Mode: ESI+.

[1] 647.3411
232.095 = 100 C11H15NNaO3+; 522.257 = 64; 647.342 = 48 C34H48N4NaO7+ (precursor); 397.174 = 39; 148.073 = 30 C7H11NNaO+; 313.152 = 22; 325.151 = 21; 202.084 = 21 C10H13NNaO2+; 523.259 = 19; 365.146 = 17; 215.180 = 16 C16H23+; 180.102 = 15 C10H14NO2+; 377.171 = 15; 378.173 = 14
Annotation: Likely formula C34H48N4O7 ([M+Na]+, ion C34H48N4NaO7+). Elutes at 3.2 min.

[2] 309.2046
291.157 = 100; 273.184 = 75 C18H25O2+ (2 H2O lost); 291.195 = 74 C18H27O3+ (H2O lost); 81.070 = 71 C6H9+; 95.085 = 59 C7H11+; 93.070 = 59 C7H9+; 126.091 = 56; 133.101 = 44; 83.086 = 44 C6H11+; 107.085 = 43 C8H11+; 67.055 = 43 C5H7+; 166.086 = 42; 292.226 = 41; 99.044 = 40 C5H7O2+
Annotation: Tentative composition C18H29O4+. Elutes at 3.2 min.

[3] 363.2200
363.217 = 100 C21H31O5+ (precursor); 145.101 = 71 C11H13+; 299.200 = 71 C20H27O2+ (CH2O2 + H2O lost); 327.232 = 54; 327.195 = 51 C21H27O3+ (2 H2O lost); 281.190 = 50 C20H25O+ (CH6O4 lost); 95.086 = 49 C7H11+; 345.206 = 48 C21H29O4+ (H2O lost); 107.086 = 46 C8H11+; 303.195 = 45 C19H27O3+ (C2H4O2 lost); 133.101 = 44; 309.184 = 43 C21H25O2+ (3 H2O lost); 253.195 = 42 C19H25+; 81.070 = 40 C6H9+
Annotation: Tentative composition C21H31O5+. Elutes at 3.3 min.

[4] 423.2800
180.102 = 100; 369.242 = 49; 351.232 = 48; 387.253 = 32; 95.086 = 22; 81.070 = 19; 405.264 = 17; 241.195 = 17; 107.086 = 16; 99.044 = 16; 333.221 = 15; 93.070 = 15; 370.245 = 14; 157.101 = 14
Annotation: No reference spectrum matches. No confident formula. Fragments with one fitting formula: 157.101 C12H13+, 107.086 C8H11+, 95.086 C7H11+, 93.070 C7H9+, 81.070 C6H9+. Elutes at 3.3 min.

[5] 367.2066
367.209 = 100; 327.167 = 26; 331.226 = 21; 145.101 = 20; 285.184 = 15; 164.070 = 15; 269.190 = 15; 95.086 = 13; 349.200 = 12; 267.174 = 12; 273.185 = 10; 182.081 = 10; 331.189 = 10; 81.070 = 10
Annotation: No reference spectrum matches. No confident formula. Fragments with one fitting formula: 145.101 C11H13+, 95.086 C7H11+, 81.070 C6H9+. Elutes at 3.3 min.

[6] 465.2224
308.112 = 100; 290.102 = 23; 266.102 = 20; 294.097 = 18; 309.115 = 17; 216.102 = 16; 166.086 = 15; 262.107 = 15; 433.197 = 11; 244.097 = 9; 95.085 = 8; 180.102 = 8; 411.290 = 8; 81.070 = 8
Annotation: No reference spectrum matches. Formula candidates: C23H33N2O8+ 0.10. Mass differences fit CH4O to 433.197. Fragments with one fitting formula: 95.085 C7H11+, 81.070 C6H9+. Elutes at 3.4 min.

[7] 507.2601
171.092 = 100 C11H11N2+; 180.102 = 33 C10H14NO2+; 309.159 = 24 C19H21N2O2+; 154.065 = 18 C11H8N+; 382.176 = 14 C21H24N3O4+; 235.123 = 13 C16H15N2+; 215.082 = 13 C12H11N2O2+; 308.149 = 13 C16H22NO5+; 203.082 = 13 C11H11N2O2+; 172.095 = 11; 507.259 = 9 C28H35N4O5+ (precursor); 434.243 = 8 C26H32N3O3+ (C2H3NO2 lost); 307.144 = 8 C19H19N2O2+; 126.091 = 7 C7H12NO+
Annotation: Tentative composition C28H35N4O5+. Elutes at 3.4 min.

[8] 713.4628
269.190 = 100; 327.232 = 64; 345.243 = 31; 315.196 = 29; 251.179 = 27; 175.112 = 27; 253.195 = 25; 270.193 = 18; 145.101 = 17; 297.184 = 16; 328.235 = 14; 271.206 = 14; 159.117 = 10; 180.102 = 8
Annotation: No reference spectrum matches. No confident formula. Fragments with one fitting formula: 159.117 C12H15+, 145.101 C11H13+. Elutes at 3.4 min.

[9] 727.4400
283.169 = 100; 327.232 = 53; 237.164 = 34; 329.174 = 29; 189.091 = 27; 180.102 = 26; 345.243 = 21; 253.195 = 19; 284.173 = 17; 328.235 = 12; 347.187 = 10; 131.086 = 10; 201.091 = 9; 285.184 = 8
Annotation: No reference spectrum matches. No confident formula. Fragments with one fitting formula: 131.086 C10H11+. Elutes at 3.4 min.

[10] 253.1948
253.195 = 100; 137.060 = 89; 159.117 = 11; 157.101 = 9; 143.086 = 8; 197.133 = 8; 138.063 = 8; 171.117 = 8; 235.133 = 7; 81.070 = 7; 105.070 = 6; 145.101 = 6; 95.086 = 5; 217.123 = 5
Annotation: Tentative composition C19H25+. Elutes at 3.4 min.

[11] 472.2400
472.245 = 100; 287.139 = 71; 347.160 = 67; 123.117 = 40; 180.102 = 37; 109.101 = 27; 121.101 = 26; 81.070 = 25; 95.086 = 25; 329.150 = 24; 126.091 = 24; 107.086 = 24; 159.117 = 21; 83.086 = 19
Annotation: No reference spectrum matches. No confident formula. Fragments with one fitting formula: 159.117 C12H15+, 123.117 C9H15+, 109.101 C8H13+, 107.086 C8H11+, 95.086 C7H11+, 83.086 C6H11+, 81.070 C6H9+. Elutes at 3.5 min.

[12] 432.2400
69.070 = 100 C5H9+; 109.101 = 95 C8H13+; 95.086 = 89 C7H11+; 81.070 = 86 C6H9+; 240.105 = 73 C12H18NO2S+; 159.117 = 71 C12H15+; 304.121 = 65 C13H22NO5S+; 432.241 = 64 C21H38NO6S+ (precursor); 395.295 = 62; 107.086 = 61 C8H11+; 145.101 = 60 C11H13+; 147.117 = 57 C11H15+; 121.101 = 56; 266.102 = 56
Annotation: Tentative composition C21H38NO6S+. Elutes at 3.5 min.

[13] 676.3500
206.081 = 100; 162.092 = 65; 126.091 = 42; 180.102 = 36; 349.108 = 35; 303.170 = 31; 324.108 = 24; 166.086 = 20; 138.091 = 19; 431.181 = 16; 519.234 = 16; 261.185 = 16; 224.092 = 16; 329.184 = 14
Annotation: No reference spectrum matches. Formula candidates: C32H54NO14+ 0.14. Elutes at 3.5 min.

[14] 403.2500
403.247 = 100 C24H35O5+ (precursor); 385.237 = 19 C24H33O4+ (H2O lost); 367.227 = 17 C24H31O3+ (2 H2O lost); 327.232 = 8 C22H31O2+ (C2H4O3 lost); 349.217 = 6 C24H29O2+ (3 H2O lost); 95.086 = 6 C7H11+; 159.117 = 6 C12H15+; 345.243 = 6 C22H33O3+ (C2H2O2 lost); 93.070 = 6 C7H9+; 81.070 = 5 C6H9+; 386.240 = 5; 299.236 = 5 C21H31O+; 107.086 = 5 C8H11+; 121.101 = 5
Annotation: Likely formula C24H34O5 ([M+H]+, ion C24H35O5+). Likely class: Steroids and steroid derivatives. Elutes at 3.6 min.

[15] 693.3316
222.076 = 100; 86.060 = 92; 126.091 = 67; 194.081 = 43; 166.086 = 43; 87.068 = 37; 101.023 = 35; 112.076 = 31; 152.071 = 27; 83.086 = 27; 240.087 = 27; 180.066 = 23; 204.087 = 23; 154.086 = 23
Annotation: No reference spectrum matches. No confident formula. Fragments with one fitting formula: 101.023 C4H5O3+, 86.060 C4H8NO+, 83.086 C6H11+. Elutes at 3.6 min.

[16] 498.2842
75.027 = 100; 255.211 = 64 C19H27+; 126.022 = 35; 337.252 = 29; 462.265 = 29; 427.284 = 24 C20H44O7P+ (C2HNO2 lost); 209.133 = 24 C16H17+; 92.053 = 23; 335.236 = 23 C17H36O4P+; 159.117 = 22 C12H15+; 309.257 = 22 C16H38O3P+; 445.295 = 21; 426.282 = 21; 81.070 = 19 C6H9+
Annotation: Tentative composition C22H45NO9P+. The call may need more than this one scan. Elutes at 3.6 min.

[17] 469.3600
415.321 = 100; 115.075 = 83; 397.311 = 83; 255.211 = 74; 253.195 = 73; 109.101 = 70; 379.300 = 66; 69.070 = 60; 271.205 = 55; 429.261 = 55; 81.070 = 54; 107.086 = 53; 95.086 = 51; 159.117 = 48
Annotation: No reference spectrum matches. No confident formula. Fragments with one fitting formula: 159.117 C12H15+, 109.101 C8H13+, 107.086 C8H11+, 95.086 C7H11+, 81.070 C6H9+, 69.070 C5H9+. Elutes at 3.6 min.

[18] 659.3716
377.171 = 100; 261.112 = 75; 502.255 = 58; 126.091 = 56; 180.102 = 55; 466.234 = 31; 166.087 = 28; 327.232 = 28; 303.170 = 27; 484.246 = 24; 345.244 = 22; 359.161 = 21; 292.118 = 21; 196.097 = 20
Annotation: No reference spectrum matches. No confident formula. Elutes at 3.6 min.

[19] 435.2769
81.070 = 100 C6H9+; 107.086 = 92 C8H11+; 109.101 = 91 C8H13+; 95.086 = 90 C7H11+; 181.086 = 85 C10H13O3+; 159.117 = 82 C12H15+; 121.101 = 81; 399.252 = 80 C25H35O4+ (2 H2O lost); 309.123 = 78; 381.242 = 73 C25H33O3+ (3 H2O lost); 133.101 = 71; 85.065 = 68 C5H9O+; 145.101 = 66 C11H13+; 93.070 = 60 C7H9+
Annotation: Tentative composition C25H39O6+. A better scan would help confirm this. Elutes at 3.6 min.

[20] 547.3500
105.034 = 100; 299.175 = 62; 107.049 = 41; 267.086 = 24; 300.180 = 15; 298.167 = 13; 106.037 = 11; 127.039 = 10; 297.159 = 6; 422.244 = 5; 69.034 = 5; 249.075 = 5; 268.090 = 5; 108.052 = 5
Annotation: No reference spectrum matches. Formula candidates: C27H52N2O7P+ 0.10. Fragments with one fitting formula: 69.034 C4H5O+. Elutes at 3.6 min.

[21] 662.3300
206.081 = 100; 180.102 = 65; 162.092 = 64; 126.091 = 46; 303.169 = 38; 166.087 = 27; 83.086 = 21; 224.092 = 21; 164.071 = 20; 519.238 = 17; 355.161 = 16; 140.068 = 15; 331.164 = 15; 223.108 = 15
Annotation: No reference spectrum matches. Formula candidates: C36H49NNaO9+ 0.09. Fragments with one fitting formula: 83.086 C6H11+. Elutes at 3.6 min.

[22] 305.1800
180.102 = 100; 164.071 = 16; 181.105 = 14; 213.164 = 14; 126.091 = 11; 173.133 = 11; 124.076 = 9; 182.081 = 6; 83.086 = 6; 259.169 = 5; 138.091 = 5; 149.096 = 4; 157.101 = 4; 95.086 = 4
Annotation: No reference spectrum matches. No confident formula. Fragments with one fitting formula: 173.133 C13H17+, 83.086 C6H11+. Elutes at 3.6 min.

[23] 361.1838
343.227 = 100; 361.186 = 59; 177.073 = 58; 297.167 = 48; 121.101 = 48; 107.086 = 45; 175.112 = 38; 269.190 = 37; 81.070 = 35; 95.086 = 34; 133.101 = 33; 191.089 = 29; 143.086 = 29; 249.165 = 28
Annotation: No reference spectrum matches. No confident formula. Mass differences fit CH2O2 + H2O to 297.167. Fragments with one fitting formula: 143.086 C11H11+, 107.086 C8H11+, 95.086 C7H11+, 81.070 C6H9+. Elutes at 3.6 min.

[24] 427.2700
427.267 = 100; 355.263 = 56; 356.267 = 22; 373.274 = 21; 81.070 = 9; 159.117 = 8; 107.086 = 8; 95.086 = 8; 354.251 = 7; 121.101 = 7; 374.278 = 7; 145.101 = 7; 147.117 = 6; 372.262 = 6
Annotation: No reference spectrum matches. No confident formula. Fragments with one fitting formula: 159.117 C12H15+, 147.117 C11H15+, 145.101 C11H13+, 107.086 C8H11+, 95.086 C7H11+, 81.070 C6H9+. Elutes at 3.7 min.

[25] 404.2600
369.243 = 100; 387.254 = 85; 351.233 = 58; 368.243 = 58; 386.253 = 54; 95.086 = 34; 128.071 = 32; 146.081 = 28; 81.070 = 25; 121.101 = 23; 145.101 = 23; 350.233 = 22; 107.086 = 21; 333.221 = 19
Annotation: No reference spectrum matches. Formula candidates: C27H34NO2+ 0.11. Fragments with one fitting formula: 146.081 C6H12NO3+, 145.101 C11H13+, 107.086 C8H11+, 95.086 C7H11+, 81.070 C6H9+. Elutes at 3.7 min.

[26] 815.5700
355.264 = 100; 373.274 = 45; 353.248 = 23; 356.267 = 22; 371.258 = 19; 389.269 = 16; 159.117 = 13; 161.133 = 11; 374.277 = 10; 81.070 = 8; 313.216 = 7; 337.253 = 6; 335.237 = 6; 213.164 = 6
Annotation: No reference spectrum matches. No confident formula. Fragments with one fitting formula: 161.133 C12H17+, 159.117 C12H15+, 81.070 C6H9+. Elutes at 3.7 min.

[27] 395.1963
271.120 = 100 C16H17NO3+•; 272.127 = 70 C16H18NO3+; 395.197 = 48 C23H27N2O4+ (precursor); 361.238 = 18; 124.076 = 16 C7H10NO+; 273.131 = 11; 269.190 = 8 C19H25O+; 226.123 = 7 C15H16NO+; 297.221 = 7; 120.081 = 6 C8H10N+; 212.107 = 5 C14H14NO+; 325.216 = 5; 270.112 = 5 C16H16NO3+; 343.227 = 5
Annotation: Tentative composition C23H27N2O4+. A better scan would help confirm this. Elutes at 3.7 min.

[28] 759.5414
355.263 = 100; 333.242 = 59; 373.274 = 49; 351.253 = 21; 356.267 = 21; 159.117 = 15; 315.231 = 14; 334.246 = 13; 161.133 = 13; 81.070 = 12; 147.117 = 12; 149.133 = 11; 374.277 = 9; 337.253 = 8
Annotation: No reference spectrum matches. No confident formula. Fragments with one fitting formula: 161.133 C12H17+, 159.117 C12H15+, 149.133 C11H17+, 147.117 C11H15+, 81.070 C6H9+. Elutes at 3.7 min.

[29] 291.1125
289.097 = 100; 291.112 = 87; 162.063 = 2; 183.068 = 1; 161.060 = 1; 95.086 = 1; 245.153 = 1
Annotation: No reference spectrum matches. Formula candidates: C18H15N2O2+ 0.88. The first would be C18H14N2O2 as [M+H]+. Elutes at 3.7 min.

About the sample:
Sample origin: Rattus norvegicus
Mass spectrometer: Q Exactive
This injection: material: feces
Project: ONR RatStudy
Keywords: Sleep Deprivation
